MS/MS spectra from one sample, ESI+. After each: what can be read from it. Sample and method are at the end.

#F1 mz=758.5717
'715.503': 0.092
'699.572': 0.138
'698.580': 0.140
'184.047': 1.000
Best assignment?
Composition C42H81NO8P+; not identified further. Observed at 20.0 min.

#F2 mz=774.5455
'756.589': 0.149
'390.302': 1.000 C24H40NO3+
'385.320': 0.364
'184.067': 0.114
What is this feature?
Tentatively the lipid PE 40:6 (C45H78NO8P, [M+H-H2O]+). A better scan would help confirm this. (p = 0.66). Observed at 20.0 min.

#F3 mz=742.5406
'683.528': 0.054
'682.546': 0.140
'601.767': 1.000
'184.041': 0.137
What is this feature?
Best ion formula, uncertain: C41H77NO8P+. A better scan would help confirm this. Much of the strong signal is not assigned to this ion. Observed at 20.0 min.

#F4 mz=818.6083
'818.610': 0.086 C48H85NO7P+ (precursor)
'759.498': 0.031
'758.582': 0.045
'677.547': 0.662
'552.351': 0.129
'506.422': 0.040 C31H56NO4+
'184.008': 1.000
What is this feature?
Best ion formula, uncertain: C48H85NO7P+. A better scan would help confirm this. (p = 0.80). Observed at 20.1 min.

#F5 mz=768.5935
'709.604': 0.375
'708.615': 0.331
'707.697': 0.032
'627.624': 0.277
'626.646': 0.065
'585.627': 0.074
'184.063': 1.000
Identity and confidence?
Best ion formula, uncertain: C44H83NO7P+. A better scan would help confirm this. Much of the strong signal is not assigned to this ion. Observed at 20.1 min.

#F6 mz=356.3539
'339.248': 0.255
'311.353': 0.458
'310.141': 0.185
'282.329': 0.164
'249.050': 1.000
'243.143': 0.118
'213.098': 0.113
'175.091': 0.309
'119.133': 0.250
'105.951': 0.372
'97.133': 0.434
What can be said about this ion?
Best ion formula, uncertain: C22H46NO2+. Much of the strong signal is not assigned to this ion. Observed at 20.1 min.

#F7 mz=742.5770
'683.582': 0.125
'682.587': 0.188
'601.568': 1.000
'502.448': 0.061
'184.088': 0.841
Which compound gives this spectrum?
Best ion formula, uncertain: C42H81NO7P+. A better scan would help confirm this. Observed at 20.2 min.

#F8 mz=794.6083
'735.622': 0.629
'734.768': 0.075
'653.681': 0.035
'611.609': 0.147
'184.076': 1.000 C12H10NO+
Which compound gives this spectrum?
Ion C46H85NO7P+, likely [M+H]+ of C46H84NO7P; structure open. (p = 0.86). Observed at 20.2 min.

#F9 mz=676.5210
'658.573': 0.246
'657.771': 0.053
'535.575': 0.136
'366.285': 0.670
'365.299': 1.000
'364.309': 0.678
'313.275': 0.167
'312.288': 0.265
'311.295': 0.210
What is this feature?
Best ion formula, uncertain: C37H73NO7P+. What was isolated is the M+2 isotope of that ion. Observed at 20.2 min.

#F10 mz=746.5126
'746.511': 0.085 C41H74NNaO7P+ (precursor)
'703.471': 0.730 C39H69NaO7P+ (loss of C2H5N)
'623.504': 0.061
'605.493': 0.561
'583.511': 0.115 C39H67O3+
'463.224': 0.263 C23H37NaO6P+
'417.240': 0.065 C19H39NaO6P+
'279.270': 0.197 C19H35O+
'185.078': 0.081
'184.074': 1.000
'164.009': 0.589 C2H8NNaO4P+
'145.998': 0.099 C2H6NNaO3P+
'120.967': 0.375
'95.086': 0.060 C7H11+
Which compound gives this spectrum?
Best ion formula, uncertain: C41H74NNaO7P+. A better scan would help confirm this. (p = 0.71). Observed at 20.3 min.

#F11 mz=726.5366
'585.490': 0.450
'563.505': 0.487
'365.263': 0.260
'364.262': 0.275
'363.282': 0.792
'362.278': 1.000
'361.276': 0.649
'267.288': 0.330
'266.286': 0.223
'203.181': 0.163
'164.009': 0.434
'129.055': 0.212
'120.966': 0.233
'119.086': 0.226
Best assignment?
Best ion formula, uncertain: C41H75NO7P+. Likely class: Glycerophospholipids. What was isolated is the M+2 isotope of that ion. (p = 0.89). Observed at 20.3 min.

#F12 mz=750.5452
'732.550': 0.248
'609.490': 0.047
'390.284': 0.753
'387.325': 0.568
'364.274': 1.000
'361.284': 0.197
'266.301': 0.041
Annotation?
Best ion formula, uncertain: C43H77NO7P+. A better scan would help confirm this. Observed at 20.3 min.

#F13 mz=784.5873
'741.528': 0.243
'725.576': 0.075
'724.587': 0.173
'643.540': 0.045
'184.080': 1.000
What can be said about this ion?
Best ion formula, uncertain: C44H83NO8P+. Observed at 20.4 min.

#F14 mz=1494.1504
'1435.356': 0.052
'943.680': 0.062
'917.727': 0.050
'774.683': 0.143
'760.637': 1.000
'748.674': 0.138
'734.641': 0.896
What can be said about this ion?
Best ion formula, uncertain: C80H164N2NaO16P2+. Another ion of the same compound would help confirm this. Much of the strong signal is not assigned to this ion. Observed at 20.4 min.

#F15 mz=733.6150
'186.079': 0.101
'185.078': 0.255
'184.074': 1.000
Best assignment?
Best ion formula, uncertain: C41H84N2O6P+. What was isolated is the M+2 isotope of that ion. (p = 0.89). Observed at 20.5 min.

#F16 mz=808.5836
'808.586': 0.094 C44H84NNaO8P+ (precursor)
'749.512': 0.245 C41H75NaO8P+ (loss of C3H9N)
'625.519': 0.766
'603.537': 0.448 C39H71O4+
'467.255': 0.070 C23H41NaO6P+
'265.254': 0.047 C18H33O+
'184.074': 0.035
'146.982': 1.000 C2H5NaO4P+
What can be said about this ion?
Ion C44H84NNaO8P+, likely [M+Na]+ of C44H84NO8P; structure open. (p = 0.70). Observed at 20.7 min.

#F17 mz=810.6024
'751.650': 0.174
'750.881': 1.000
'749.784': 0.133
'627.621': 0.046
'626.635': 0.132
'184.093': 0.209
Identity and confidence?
Best ion formula, uncertain: C46H85NO8P+. Much of the strong signal is not assigned to this ion. Observed at 20.8 min.

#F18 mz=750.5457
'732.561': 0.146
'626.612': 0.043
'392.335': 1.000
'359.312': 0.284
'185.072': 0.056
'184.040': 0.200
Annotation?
Best ion formula, uncertain: C43H77NO7P+. A better scan would help confirm this. Observed at 20.9 min.

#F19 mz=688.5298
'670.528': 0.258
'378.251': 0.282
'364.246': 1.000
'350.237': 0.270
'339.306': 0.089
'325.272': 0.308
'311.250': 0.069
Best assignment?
Best ion formula, uncertain: C38H75NO7P+. A better scan would help confirm this. Observed at 21.1 min.

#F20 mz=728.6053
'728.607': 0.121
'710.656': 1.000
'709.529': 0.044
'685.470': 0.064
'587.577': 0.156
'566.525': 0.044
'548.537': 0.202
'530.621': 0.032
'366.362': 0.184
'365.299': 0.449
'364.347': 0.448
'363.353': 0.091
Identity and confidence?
Best ion formula, uncertain: C42H82NO8+. A better scan would help confirm this. Much of the strong signal is not assigned to this ion. Observed at 21.2 min.

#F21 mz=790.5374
'790.534': 0.043 C43H78NNaO8P+ (precursor)
'747.498': 0.125 C41H73NaO8P+ (loss of C2H5N)
'667.531': 0.038
'649.520': 1.000
'627.538': 0.293 C41H71O4+
'463.225': 0.065 C23H37NaO6P+
'461.266': 0.033
'443.256': 0.040 C21H41NaO6P+
'341.307': 0.129 C21H41O3+
'186.079': 0.034
'185.078': 0.044
'184.074': 0.307
'164.009': 0.526 C2H8NNaO4P+
'120.967': 0.315
What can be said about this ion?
Best ion formula, uncertain: C43H78NNaO8P+. A better scan would help confirm this. (p = 0.78). Observed at 21.2 min.

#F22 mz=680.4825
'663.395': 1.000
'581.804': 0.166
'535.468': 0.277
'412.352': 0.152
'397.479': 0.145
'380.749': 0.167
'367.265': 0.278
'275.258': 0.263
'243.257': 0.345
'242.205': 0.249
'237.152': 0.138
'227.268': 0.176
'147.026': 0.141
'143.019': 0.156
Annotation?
Composition C42H67NO4P+; not identified further. Another ion of the same compound would help confirm this. Observed at 21.3 min.

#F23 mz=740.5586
'740.560': 0.096 C40H80NNaO7P+ (precursor)
'681.486': 0.667 C37H71NaO7P+ (loss of C3H9N)
'599.504': 0.050
'577.522': 0.046 C37H69O4+
'557.493': 0.113 C35H66NaO3+
'535.511': 0.219 C35H67O3+
'279.270': 0.354 C19H35O+
'164.009': 0.054 C2H8NNaO4P+
'146.982': 1.000 C2H5NaO4P+
'135.118': 0.042 C10H15+
'121.102': 0.046 C9H13+
'109.102': 0.046 C8H13+
'97.065': 0.052 C6H9O+
'95.086': 0.067 C7H11+
What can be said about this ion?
Ion C40H80NNaO7P+, likely [M+Na]+ of C40H80NO7P; structure open. Likely class: Glycerophospholipids. (p = 0.88). Observed at 21.4 min.

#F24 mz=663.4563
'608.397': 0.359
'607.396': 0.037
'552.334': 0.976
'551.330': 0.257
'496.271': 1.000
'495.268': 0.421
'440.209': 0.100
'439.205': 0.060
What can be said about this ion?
[M+H]+ of C42H63O4P, probably Tris(2,4-di-tert-butylphenyl)phosphate, CC(C)(C)c1ccc(OP(=O)(Oc2ccc(C(C)(C)C)cc2C(C)(C)C)Oc2ccc(C(C)(C)C)cc2C(C)(C)C)c(C(C)(C)C)c1. Observed at 21.4 min.

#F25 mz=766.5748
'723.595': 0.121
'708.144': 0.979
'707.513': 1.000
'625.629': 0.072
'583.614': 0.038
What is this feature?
Best ion formula, uncertain: C44H81NO7P+. A better scan would help confirm this. Much of the strong signal is not assigned to this ion. Observed at 21.5 min.

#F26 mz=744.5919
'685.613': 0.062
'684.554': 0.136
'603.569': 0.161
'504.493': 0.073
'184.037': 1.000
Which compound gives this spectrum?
Best ion formula, uncertain: C42H83NO7P+. Observed at 21.6 min.

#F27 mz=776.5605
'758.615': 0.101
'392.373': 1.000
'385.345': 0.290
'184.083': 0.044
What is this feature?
Composition C45H79NO7P+; not identified further. A better scan would help confirm this. Much of the strong signal is not assigned to this ion. Observed at 21.6 min.

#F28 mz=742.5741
'742.576': 0.316 C40H82NNaO7P+ (precursor)
'683.502': 1.000 C37H73NaO7P+ (loss of C3H9N)
'559.509': 0.099 C35H68NaO3+
'537.527': 0.344 C35H69O3+
'146.982': 0.201 C2H5NaO4P+
Annotation?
Best ion formula, uncertain: C40H82NNaO7P+. Likely class: Glycerophospholipids. (p = 0.71). Observed at 21.6 min.

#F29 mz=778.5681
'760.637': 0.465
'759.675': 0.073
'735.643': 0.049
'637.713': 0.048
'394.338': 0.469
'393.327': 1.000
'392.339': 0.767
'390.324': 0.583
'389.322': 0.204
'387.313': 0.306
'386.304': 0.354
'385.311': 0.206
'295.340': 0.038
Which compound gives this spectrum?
Best ion formula, uncertain: C45H79NO7P+. What was isolated is the M+2 isotope of that ion. Observed at 21.6 min.

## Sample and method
Sample origin: Homo sapiens
Mass spectrometer: LTQ Orbitrap Velos
Run details: material: cells; time: 48 h; strain: HEK293T; treatment: viral protein orf9c plasmid
Dataset: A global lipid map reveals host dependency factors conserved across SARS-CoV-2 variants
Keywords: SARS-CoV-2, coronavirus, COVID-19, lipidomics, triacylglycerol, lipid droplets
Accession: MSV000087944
